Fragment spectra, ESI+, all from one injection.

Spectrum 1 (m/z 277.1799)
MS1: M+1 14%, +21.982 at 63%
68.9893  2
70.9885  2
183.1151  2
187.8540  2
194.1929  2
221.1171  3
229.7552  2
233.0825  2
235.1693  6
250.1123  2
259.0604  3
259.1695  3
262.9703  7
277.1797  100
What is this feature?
The ion is C17H25O3+. A better scan would help confirm this. tR 2.9 min. CE 23.

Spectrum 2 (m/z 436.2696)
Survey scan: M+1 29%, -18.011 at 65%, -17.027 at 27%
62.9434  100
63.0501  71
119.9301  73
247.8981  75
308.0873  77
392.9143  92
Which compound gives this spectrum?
Tentative composition C24H38NO6+. Another ion of the same compound would help confirm this. Much of the strong signal is not assigned to this ion. tR 3.0 min. CE 23.

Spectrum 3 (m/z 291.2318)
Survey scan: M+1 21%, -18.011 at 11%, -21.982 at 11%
53.8940  1
65.9002  1
123.8327  1
178.1884  1
202.0890  3
221.1534  13 (C14H21O2+ (loss of C5H10))
249.1829  1
268.1853  1
276.9864  7
278.9601  1
291.2318  100 (C19H31O2+ (precursor))
What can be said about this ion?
Tentative composition C19H31O2+. tR 2.9 min. CE 23.

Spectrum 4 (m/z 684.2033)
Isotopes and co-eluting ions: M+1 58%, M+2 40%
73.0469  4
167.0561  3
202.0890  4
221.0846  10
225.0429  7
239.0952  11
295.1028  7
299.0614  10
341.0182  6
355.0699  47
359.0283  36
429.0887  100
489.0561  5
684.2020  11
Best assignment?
Likely siloxane background ion. tR 2.9 min. CE 23.

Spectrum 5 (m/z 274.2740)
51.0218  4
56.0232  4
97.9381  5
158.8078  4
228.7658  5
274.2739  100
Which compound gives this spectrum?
Tentative composition C16H36NO2+. The spectrum may be mixed. tR 3.0 min. CE 23.

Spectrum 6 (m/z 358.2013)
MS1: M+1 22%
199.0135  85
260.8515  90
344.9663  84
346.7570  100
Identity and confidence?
Tentative composition C21H28NO4+. tR 2.9 min. CE 23.

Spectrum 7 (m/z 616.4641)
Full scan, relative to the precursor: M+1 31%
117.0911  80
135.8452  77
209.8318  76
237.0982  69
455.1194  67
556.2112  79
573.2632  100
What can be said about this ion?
The ion is C30H66NO11+. A better scan would help confirm this. tR 3.0 min. CE 23.

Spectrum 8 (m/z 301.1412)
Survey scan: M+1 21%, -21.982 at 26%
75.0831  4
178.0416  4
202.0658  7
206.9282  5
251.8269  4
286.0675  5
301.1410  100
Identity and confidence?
Tentative composition C16H22NaO4+. A better scan would help confirm this. tR 3.0 min. CE 23.

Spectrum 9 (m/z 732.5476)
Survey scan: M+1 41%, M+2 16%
80.9480  60
89.0398  23
115.0753  46 (C6H11O2+)
117.0913  100 (C6H13O2+)
175.1333  82 (C9H19O3+)
184.2088  24
189.9805  20
202.0657  38 (C15H8N+)
269.9819  24
314.8312  22
407.3508  24
429.6855  24
612.8726  24
Which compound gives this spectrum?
Tentative composition C36H78NO13+. A better scan would help confirm this. tR 3.0 min. CE 23.

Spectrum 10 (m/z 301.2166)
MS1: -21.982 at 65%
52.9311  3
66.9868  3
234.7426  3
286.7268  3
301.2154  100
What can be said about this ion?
Tentative composition C20H29O2+. A better scan would help confirm this. tR 2.9 min. CE 23.

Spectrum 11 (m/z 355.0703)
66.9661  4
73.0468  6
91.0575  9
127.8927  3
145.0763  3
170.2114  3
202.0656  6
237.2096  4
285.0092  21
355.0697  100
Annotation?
Likely siloxane background ion. The spectrum may be mixed. tR 2.9 min. CE 23.

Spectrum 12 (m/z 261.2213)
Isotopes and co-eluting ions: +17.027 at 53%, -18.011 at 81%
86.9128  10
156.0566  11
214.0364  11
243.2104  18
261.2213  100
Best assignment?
Tentative composition C18H29O+. tR 3.0 min. CE 23.

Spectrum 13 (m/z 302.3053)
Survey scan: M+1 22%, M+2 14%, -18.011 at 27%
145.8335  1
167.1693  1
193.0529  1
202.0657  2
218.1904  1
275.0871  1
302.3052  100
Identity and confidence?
Tentative composition C18H40NO2+. tR 2.9 min. CE 23.

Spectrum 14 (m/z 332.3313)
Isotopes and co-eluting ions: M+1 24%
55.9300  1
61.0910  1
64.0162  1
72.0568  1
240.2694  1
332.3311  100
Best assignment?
Tentative composition C23H42N+. tR 3.0 min. CE 23.

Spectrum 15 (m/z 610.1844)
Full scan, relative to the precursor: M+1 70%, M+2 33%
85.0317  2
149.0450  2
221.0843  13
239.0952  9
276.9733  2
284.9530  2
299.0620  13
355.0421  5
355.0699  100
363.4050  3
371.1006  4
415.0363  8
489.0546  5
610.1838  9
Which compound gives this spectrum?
Likely siloxane background ion. tR 2.9 min. CE 23.

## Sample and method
Organism: Homo sapiens
MS platform: Thermo Orbitrap Exploris 240
Material: cultured fibroblast cells
Treatment: HCMV infection (TB40/E-GFP)
Strain: HFF-hTERT fibroblasts
Time: 72 hours post infection
Sample: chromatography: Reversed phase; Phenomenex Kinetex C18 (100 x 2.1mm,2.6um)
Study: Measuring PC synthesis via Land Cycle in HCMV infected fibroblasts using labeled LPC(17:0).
